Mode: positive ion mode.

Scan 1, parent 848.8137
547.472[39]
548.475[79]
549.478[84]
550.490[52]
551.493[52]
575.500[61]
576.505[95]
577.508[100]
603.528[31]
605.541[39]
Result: Tentative composition C55H107O5+. What was isolated is the M+1 isotope of that ion. RT 10.2 min.

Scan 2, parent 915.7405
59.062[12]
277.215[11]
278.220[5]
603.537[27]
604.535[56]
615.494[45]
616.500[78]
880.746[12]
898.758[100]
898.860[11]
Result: Ion formula C58H100NaO6+; adduct and structure open. Class: Glycerolipids. This ion alone may not settle the call. (p = 0.95). RT 10.2 min.
Assigned peaks: m/z 603.537 C39H71O4+

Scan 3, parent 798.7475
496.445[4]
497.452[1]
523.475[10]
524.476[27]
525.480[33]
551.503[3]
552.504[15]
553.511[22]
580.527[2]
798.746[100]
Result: Tentative composition C49H98NO6+. What was isolated is the M+2 isotope of that ion. RT 10.3 min.

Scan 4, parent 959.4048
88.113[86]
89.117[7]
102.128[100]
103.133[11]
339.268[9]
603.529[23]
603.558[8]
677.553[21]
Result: By mass alone: 102.128 C6H16N+, 88.113 C5H14N+. RT 10.4 min.

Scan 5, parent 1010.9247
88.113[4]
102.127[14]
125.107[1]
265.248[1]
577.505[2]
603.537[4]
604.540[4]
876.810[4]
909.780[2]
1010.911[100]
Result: By mass alone: 125.107 C7H13N2+, 102.127 C6H16N+, 88.113 C5H14N+. RT 10.6 min.

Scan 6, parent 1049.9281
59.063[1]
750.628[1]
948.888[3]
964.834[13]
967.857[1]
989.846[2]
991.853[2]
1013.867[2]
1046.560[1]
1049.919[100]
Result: Tentative composition C67H121N2O6+. This ion alone may not settle the call. (p = 0.88). RT 11.0 min.
Assigned peaks: m/z 750.628 C48H82N2O4+•; m/z 964.834 C62H110NO6+ (loss of C5H11N); m/z 967.857 C65H111N2O3+ (loss of C2H10O3); m/z 989.846 C65H113O6+ (loss of C2H8N2); m/z 991.853 C64H113NO6+•; m/z 1049.919 precursor

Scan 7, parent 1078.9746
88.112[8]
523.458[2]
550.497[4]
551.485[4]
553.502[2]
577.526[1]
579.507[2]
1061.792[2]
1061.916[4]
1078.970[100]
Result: Tentative composition C70H128NO6+. RT 11.0 min.

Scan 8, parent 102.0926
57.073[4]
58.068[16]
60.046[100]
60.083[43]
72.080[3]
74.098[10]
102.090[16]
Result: Neutral losses: CO to 74.098, C2H2O to 60.083, C3H6 to 60.046. RT 11.2 min.

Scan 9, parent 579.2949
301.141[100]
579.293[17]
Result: Tentative composition C32H44NaO8+. (p = 0.82). RT 11.2 min.
Assigned peaks: m/z 301.141 C16H22NaO4+; m/z 579.293 precursor

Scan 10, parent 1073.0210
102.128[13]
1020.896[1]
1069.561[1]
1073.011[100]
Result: Tentative composition C69H134NO6+. (p = 0.53). RT 11.5 min.

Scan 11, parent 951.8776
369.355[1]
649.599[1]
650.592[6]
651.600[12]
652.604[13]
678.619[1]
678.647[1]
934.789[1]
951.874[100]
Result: Tentative composition C61H116NaO5+. RT 11.8 min.
Assigned peaks: m/z 650.592 C43H79NaO2+•; m/z 651.600 C43H80NaO2+; m/z 951.874 precursor

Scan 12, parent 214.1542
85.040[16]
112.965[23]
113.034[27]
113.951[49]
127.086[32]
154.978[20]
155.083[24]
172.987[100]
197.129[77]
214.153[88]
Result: Ion C10H20N3O2+, likely [M+H]+ of C10H19N3O2; structure open. RT 12.5 min.

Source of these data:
Species: Homo sapiens
Sample: treatment: BSA-oleate; dose: 200 µM oleate for 24 h; genotype: PPP1R3B knockdown (shRNA); strain: HuH-7_Lok; material: HuH-7_Lok liver cell line cells; medium: delipidated serum DMEM
Title: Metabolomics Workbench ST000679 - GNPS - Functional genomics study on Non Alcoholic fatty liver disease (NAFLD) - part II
Tags: Metabolomics Workbench, ST000679, MS analysis
MassIVE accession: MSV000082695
